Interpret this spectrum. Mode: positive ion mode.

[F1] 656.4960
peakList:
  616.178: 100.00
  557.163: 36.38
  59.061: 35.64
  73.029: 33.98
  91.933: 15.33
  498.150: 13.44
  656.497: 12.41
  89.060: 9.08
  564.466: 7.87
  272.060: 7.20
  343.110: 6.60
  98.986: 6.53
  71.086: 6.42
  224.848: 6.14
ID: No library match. Formula: undetermined. Low-mass fragments fit 89.060 C4H9O2+, 73.029 C3H5O2+, 71.086 C5H11+, 59.061 C2H7N2+. Retention time: 348 s.

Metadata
Organism: Homo sapiens
Instrument: Q-Exactive
Preparation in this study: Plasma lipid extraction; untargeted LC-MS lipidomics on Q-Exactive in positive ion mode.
Material: plasma
Clinical group: early-stage lung cancer
Method: positive mode LC-MS, Q-Exactive
Data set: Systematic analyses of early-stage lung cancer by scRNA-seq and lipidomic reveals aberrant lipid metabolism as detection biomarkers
